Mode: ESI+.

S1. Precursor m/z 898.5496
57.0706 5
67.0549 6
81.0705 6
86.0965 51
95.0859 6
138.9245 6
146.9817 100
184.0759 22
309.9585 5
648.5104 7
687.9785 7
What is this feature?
Small ions: 95.0859 C7H11+, 86.0965 C5H12N+, 81.0705 C6H9+, 67.0549 C5H7+, 57.0706 C4H9+. Retention 6.3 min.

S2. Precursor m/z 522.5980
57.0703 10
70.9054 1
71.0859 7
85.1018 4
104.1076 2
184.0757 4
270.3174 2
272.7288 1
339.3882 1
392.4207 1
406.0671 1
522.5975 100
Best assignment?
Candidate ion formulas, none certain: C36H76N+, score 0.68. Assuming C36H76N+: peaks explained: 85.1018 C6H13+, 71.0859 C5H11+, 57.0703 C4H9+. Retention 6.3 min.

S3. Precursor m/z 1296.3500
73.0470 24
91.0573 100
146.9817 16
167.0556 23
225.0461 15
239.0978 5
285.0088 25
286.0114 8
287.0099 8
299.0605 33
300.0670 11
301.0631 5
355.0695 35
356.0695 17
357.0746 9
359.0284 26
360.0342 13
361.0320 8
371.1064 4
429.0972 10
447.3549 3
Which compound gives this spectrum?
Reads as siloxane background ion. Confidence 0.95. Retention 6.2 min.

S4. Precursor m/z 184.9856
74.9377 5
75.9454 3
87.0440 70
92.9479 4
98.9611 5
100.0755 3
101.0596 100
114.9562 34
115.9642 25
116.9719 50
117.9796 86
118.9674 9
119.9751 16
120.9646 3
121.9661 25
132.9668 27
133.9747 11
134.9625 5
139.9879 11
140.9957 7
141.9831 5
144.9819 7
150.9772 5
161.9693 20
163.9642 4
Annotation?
Reads as inorganic or metal-containing ion. Confidence 0.80. Retention 6.3 min.

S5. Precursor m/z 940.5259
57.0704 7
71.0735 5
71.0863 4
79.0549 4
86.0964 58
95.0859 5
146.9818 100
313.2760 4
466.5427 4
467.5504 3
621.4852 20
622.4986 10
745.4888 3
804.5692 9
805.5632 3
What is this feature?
Small ions: 95.0859 C7H11+, 86.0964 C5H12N+, 57.0704 C4H9+. Retention 6.3 min.

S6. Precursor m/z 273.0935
50.0264 1
51.0393 1
73.0656 1 = C4H9O+
87.0393 1
87.0447 6 = C4H7O2+ loss of C6H11NaO5
88.0763 2
106.0872 2
109.1017 1 = C8H13+ loss of C2H5NaO7
147.8369 1
150.1042 5
191.1291 1
273.0936 100 = C10H18NaO7+ (precursor)
Which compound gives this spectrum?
Ion formula probably C10H18NaO7+. This ion alone may not settle the call. Confidence 0.65. Retention 6.1 min.

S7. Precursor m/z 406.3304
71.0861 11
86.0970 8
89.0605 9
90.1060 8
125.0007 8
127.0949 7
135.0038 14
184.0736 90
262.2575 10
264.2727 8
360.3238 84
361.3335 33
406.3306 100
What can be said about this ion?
Losses from the precursor: CH2O2 to 360.3238. Small ions: 89.0605 C4H9O2+, 86.0970 C5H12N+, 71.0861 C5H11+. Retention 6.4 min.

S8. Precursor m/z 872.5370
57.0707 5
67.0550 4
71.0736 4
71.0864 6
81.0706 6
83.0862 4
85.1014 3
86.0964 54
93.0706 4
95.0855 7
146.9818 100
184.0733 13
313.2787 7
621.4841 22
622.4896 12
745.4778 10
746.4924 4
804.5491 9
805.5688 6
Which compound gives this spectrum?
Small ions: 95.0855 C7H11+, 86.0964 C5H12N+, 81.0706 C6H9+, 71.0864 C5H11+. Retention 6.2 min.

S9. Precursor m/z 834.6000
81.0707 3
86.0975 55
146.9841 80 = C4H4O4P+
184.0765 100 = C12H10NO+
185.0801 11
651.5403 4
652.6157 10
What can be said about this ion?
Ion formula probably C46H86NNaO8P+. Confidence 0.63. Retention 6.3 min.

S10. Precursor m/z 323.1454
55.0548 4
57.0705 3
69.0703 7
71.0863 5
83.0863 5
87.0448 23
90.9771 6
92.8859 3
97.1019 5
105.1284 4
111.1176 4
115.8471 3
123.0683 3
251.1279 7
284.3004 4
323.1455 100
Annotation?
Small ions: 111.1176 C8H15+, 97.1019 C7H13+, 87.0448 C4H7O2+, 83.0863 C6H11+, 71.0863 C5H11+, 69.0703 C5H9+, 57.0705 C4H9+, 55.0548 C4H7+. Candidate ion formulas, none certain: C15H24NaO6+, score 0.10. Retention 6.1 min.

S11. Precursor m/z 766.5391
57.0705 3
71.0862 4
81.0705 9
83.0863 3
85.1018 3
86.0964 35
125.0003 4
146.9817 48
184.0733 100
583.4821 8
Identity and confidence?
Small ions: 86.0964 C5H12N+, 81.0705 C6H9+. Retention 6.3 min.

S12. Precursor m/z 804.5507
57.0703 8 = C4H9+
67.0545 5 = C5H7+
71.0732 5
71.0857 6 = C5H11+
79.0544 3
81.0699 6 = C6H9+
85.1012 4
86.0964 70 = C5H12N+
87.0997 3
91.0541 5 = C7H7+
93.0698 4
95.0855 9 = C7H11+
105.0699 4 = C8H9+
109.1012 3
119.0856 4 = C9H11+
124.9998 3
146.9818 100 = C2H5NaO4P+
184.0733 57
313.2727 7 = C19H37O3+
621.4844 32
622.4877 15
745.4775 9 = C41H71NaO8P+ loss of C3H9N
746.4819 5
804.5497 4 = C44H80NNaO8P+ (precursor)
What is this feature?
Ion C44H80NNaO8P+, likely [M+Na]+ of C44H80NO8P; structure open. Confidence 0.75. Retention 6.2 min.

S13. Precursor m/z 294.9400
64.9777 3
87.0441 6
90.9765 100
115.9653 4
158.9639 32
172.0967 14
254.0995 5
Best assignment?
Reads as inorganic or metal-containing ion. Confidence 0.80. Retention 6.3 min.

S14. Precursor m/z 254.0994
87.0440 57 = C4H7O2+ loss of C6H10NNaO3
88.0476 3
101.0597 3
172.0765 3
172.0967 100 = C8H14NO3+ loss of C2H3NaO2
173.1003 11
186.1121 4 = C9H16NO3+ loss of CHNaO2
194.0791 6 = C8H13NNaO3+ loss of C2H4O2
254.0993 15 = C10H17NNaO5+ (precursor)
Identity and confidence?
Tentatively 2-[acetyl(2-acetyloxyethyl)amino]ethyl acetate, CC(=O)OCCN(CCOC(C)=O)C(C)=O (C10H17NO5, [M+Na]+). Likely class: Carboxylic acids and derivatives. Confidence 0.65. Retention 6.4 min.
Candidates for C10H17NO5 [M+Na]+, with the chance of each: 2-[acetyl(2-acetyloxyethyl)amino]ethyl acetate, CC(=O)OCCN(CCOC(C)=O)C(C)=O: 65% | none of these: 35%

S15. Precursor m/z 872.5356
57.0707 7 = C4H9+
67.0549 6 = C5H7+
69.0704 3
71.0863 6 = C5H11+
81.0700 10 = C6H9+
83.0862 3
85.1016 3
86.0964 59 = C5H12N+
95.0862 11 = C7H11+
105.0710 3
109.1021 3
146.9818 100 = C2H5NaO4P+
184.0736 10
313.2785 9
575.5135 3
621.4833 27
622.4890 17
745.4728 10
804.5558 12
805.5688 3
What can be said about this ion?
Ion formula probably C47H80NNaO10P+. This ion alone may not settle the call. Confidence 0.53. Retention 6.4 min.

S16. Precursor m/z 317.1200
55.0186 11 = C3H3O+
70.0570 2
80.9485 5
82.9451 4
90.9773 4
113.0596 74 = C6H9O2+
317.1195 100 = C12H22NaO8+ (precursor)
Identity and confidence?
Ion C12H22NaO8+, likely [M+Na]+ of C12H22O8; structure open. This ion alone may not settle the call. Confidence 0.73. Retention 6.2 min.

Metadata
Organism or sample type: Homo sapiens
Acquired on: Q Exactive
Study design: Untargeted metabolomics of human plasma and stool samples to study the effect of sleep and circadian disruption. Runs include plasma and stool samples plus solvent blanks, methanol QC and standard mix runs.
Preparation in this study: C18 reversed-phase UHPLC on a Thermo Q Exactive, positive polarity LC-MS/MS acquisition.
Material: blood plasma
Method: C18 RP-UHPLC, positive mode, Q Exactive
Study: ONR HumanStudy
Tags: Sleep
Accession: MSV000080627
